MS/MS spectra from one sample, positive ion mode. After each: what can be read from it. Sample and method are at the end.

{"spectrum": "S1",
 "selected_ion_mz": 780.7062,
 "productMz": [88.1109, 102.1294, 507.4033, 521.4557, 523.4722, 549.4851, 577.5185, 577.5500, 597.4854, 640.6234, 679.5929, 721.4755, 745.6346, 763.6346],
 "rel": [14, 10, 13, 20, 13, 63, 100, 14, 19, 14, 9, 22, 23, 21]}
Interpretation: Ion formula probably C48H94NO6+. Retention time: 9.2 min.

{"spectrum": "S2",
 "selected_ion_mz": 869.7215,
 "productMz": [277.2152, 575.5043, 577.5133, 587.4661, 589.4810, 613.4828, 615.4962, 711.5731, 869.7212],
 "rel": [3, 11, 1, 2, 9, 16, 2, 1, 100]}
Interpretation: Ion formula probably C55H97O7+. Retention time: 9.2 min.

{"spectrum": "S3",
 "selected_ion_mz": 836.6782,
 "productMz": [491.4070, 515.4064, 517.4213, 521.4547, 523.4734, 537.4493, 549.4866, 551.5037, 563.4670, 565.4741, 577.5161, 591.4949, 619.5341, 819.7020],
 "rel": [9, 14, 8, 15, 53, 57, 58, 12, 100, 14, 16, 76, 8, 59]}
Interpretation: Ion formula probably C53H90NO6+. Retention time: 9.2 min.

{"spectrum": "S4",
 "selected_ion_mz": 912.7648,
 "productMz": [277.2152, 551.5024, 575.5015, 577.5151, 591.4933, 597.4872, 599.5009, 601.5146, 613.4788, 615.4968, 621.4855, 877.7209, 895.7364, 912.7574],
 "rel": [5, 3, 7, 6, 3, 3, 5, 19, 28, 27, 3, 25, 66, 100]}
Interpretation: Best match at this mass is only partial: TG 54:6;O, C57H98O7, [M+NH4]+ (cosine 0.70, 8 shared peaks). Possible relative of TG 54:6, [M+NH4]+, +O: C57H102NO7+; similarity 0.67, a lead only. Formula: undetermined. Neutral losses: NH3 to 895.7364. Retention time: 9.2 min.

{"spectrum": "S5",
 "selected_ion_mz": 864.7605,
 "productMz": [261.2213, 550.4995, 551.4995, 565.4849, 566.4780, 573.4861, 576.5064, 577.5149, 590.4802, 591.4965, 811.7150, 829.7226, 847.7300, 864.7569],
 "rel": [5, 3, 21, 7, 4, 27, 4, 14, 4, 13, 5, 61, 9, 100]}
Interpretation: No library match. Formula: undetermined. Neutral losses: NH3 to 847.7300, H2O + NH3 to 829.7226. Retention time: 9.3 min.

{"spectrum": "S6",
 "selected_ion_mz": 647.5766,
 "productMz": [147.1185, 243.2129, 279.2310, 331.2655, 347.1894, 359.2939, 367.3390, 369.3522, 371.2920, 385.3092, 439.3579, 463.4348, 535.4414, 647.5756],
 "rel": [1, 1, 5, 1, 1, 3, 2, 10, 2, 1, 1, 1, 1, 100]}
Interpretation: A weak lead: CE 18:3, C45H74O2, [M+H]+. Retention time: 9.3 min.

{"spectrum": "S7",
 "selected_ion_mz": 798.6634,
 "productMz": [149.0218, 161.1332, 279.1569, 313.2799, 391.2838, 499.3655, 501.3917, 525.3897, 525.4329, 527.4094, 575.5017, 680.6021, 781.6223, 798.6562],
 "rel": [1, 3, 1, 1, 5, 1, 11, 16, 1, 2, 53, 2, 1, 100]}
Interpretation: Ion formula probably C50H88NO6+. Retention time: 9.3 min.

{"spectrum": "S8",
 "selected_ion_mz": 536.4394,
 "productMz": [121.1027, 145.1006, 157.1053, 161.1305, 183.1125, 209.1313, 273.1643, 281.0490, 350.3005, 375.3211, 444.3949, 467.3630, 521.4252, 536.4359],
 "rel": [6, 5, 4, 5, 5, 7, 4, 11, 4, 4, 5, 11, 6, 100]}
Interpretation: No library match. Formula: undetermined. Low-mass fragments fit 145.1006 C11H13+. Retention time: 9.4 min.

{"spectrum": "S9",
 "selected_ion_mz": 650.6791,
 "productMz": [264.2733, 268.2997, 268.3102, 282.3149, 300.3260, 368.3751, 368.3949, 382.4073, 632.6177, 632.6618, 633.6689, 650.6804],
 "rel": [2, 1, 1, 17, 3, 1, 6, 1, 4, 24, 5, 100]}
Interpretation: Ion C43H88NO2+, likely [M+H]+ of C43H87NO2; structure open. Retention time: 9.4 min.

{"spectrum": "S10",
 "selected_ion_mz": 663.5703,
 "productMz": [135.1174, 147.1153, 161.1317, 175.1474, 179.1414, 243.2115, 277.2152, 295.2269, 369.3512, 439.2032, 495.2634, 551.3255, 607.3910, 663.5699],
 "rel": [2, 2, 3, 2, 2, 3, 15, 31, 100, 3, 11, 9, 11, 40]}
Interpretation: Ion C45H75O3+, likely [M+H]+ of C45H74O3; structure open. Class: Steroids and steroid derivatives. Retention time: 9.4 min.
Possible structures for C45H74O3 [M+H]+ (probability): 14% CCCCCc1oc(CCCCCCC(=O)OC2CCC3(C)C(=CCC4C3CCC3(C)C(C(C)CCCC(C)C)CCC43)C2)c(C)c1C; 86% something else

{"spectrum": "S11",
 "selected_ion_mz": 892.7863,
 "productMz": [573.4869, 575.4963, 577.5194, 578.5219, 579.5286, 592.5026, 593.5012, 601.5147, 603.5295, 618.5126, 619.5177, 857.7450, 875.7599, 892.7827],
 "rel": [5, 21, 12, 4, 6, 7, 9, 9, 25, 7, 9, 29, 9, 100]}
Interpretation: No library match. Formula: undetermined. Neutral losses: NH3 to 875.7599, H2O + NH3 to 857.7450. Retention time: 9.5 min.

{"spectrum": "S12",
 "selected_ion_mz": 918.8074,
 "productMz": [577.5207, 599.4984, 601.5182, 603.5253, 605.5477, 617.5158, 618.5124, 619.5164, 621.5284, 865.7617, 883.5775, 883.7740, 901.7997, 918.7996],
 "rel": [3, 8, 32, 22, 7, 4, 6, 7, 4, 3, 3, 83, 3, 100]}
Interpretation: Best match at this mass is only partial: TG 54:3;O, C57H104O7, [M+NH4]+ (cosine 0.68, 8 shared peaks). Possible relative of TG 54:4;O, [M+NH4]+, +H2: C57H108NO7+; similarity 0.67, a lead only. Formula: undetermined. Neutral losses: H2O + NH3 to 883.7740. Retention time: 9.5 min.

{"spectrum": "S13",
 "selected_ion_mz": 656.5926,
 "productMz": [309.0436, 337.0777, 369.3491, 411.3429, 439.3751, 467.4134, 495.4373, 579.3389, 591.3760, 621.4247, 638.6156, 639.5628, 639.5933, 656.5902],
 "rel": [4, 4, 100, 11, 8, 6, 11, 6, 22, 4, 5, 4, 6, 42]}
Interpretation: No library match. Formula candidates: C38H78N3O5+ 0.45. Retention time: 9.5 min.

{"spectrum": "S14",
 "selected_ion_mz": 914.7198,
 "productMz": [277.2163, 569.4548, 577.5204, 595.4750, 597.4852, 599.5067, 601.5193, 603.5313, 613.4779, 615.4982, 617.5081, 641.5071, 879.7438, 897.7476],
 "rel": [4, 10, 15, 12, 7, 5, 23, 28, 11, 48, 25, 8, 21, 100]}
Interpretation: Ion formula probably C59H96NO6+. Retention time: 9.5 min.

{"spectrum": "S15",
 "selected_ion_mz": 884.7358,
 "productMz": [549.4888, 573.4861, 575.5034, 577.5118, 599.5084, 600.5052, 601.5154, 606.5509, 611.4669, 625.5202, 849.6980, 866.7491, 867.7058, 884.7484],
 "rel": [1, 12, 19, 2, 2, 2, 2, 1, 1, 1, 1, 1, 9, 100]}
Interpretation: Ion formula probably C55H98NO7+. Retention time: 9.6 min.

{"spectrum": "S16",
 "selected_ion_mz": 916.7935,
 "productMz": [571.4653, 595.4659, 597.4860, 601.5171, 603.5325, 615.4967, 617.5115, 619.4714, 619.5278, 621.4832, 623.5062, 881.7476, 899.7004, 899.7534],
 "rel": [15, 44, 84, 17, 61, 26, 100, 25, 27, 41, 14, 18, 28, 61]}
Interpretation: Ion C57H106NO7+, likely [M+NH4]+ of C57H102O7; structure open. Retention time: 9.6 min.

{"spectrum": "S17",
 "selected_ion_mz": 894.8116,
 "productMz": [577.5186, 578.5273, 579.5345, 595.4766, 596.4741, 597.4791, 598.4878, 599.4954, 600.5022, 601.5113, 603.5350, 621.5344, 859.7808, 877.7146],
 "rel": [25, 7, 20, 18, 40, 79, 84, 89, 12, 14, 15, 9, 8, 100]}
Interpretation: Ion formula C55H108NO7+; adduct and structure open. A better scan would help confirm this. Retention time: 9.7 min.

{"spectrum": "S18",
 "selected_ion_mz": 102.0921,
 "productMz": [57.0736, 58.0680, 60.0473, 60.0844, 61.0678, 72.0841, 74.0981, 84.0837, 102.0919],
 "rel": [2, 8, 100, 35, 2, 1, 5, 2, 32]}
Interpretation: Ion formula probably C5H12NO+. Retention time: 9.7 min.

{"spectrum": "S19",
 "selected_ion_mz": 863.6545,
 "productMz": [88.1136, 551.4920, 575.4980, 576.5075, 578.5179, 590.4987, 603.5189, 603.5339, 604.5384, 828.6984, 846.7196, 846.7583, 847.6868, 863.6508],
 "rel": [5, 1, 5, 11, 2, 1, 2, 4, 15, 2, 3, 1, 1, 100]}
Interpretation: Ion formula probably C53H92KO6+. Retention time: 9.8 min.

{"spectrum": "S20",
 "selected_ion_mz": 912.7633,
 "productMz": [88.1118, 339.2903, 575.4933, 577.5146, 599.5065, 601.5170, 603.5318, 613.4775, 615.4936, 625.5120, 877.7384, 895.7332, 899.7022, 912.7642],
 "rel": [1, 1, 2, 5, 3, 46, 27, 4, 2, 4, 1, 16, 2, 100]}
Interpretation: Ion formula probably C57H102NO7+. Retention time: 9.8 min.

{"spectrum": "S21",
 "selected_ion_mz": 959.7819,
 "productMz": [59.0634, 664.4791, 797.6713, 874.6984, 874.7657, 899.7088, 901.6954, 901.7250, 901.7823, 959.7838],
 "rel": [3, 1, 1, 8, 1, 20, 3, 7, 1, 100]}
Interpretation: Ion formula probably C61H103N2O6+. This ion alone may not settle the call. Retention time: 9.8 min.

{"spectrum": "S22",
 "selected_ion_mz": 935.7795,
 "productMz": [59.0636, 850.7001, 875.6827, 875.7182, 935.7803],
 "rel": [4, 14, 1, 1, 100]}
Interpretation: Ion formula probably C59H103N2O6+. This ion alone may not settle the call. Retention time: 9.9 min.

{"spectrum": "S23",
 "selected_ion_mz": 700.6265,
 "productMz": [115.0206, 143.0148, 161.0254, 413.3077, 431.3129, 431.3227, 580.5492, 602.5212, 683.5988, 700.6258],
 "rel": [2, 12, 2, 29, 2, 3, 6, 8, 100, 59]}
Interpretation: [M+NH4]+ of C42H82O4S; a weak lead is octadecyl 3-(3-octadecoxy-3-oxopropyl)sulfanylpropanoate, CCCCCCCCCCCCCCCCCCOC(=O)CCSCCC(=O)OCCCCCCCCCCCCCCCCCC or something close to it. Retention time: 10.0 min.
Possible structures for C42H82O4S [M+NH4]+ (probability): 52% octadecyl 3-(3-octadecoxy-3-oxopropyl)sulfanylpropanoate, CCCCCCCCCCCCCCCCCCOC(=O)CCSCCC(=O)OCCCCCCCCCCCCCCCCCC; 11% CC(C)CCCCCCCCCCCCCCCOC(=O)CCSCCC(=O)OCCCCCCCCCCCCCCCC(C)C; 37% something else

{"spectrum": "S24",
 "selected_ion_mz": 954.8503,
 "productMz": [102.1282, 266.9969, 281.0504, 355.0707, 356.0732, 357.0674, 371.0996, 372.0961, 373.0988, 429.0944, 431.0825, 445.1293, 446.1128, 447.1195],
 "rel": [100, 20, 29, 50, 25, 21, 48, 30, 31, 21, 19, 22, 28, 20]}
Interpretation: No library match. Formula: undetermined. Low-mass fragments fit 102.1282 C6H16N+. Retention time: 10.1 min.

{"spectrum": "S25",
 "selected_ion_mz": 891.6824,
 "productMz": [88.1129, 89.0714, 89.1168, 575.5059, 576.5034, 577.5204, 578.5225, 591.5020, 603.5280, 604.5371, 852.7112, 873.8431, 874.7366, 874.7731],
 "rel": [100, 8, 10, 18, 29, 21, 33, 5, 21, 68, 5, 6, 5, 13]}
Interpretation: Ion formula probably C55H96KO6+. This ion alone may not settle the call. Retention time: 10.1 min.

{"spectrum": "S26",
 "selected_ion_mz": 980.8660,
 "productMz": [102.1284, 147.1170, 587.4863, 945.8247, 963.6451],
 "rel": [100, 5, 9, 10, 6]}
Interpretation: Ion formula probably C63H114NO6+. Retention time: 10.1 min.

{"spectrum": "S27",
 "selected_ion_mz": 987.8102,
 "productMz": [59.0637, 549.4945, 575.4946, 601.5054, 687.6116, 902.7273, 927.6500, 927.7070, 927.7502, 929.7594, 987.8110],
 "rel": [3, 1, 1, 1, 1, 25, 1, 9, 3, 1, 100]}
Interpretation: Ion formula probably C56H112N2O9P+. A better scan would help confirm this. Retention time: 10.1 min.

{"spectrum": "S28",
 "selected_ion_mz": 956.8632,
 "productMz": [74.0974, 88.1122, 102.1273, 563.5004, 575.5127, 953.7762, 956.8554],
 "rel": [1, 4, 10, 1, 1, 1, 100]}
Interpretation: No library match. Formula: undetermined. Low-mass fragments fit 102.1273 C6H16N+, 88.1122 C5H14N+, 74.0974 C4H12N+. Retention time: 10.3 min.

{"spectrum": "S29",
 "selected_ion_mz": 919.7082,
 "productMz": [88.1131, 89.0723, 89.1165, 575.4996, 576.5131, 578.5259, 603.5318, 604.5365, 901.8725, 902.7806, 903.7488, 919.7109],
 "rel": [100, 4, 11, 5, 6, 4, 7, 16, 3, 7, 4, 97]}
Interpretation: Ion formula probably C57H100KO6+. This ion alone may not settle the call. Retention time: 10.3 min.

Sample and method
Sample metadata: run type: pooled QC
Data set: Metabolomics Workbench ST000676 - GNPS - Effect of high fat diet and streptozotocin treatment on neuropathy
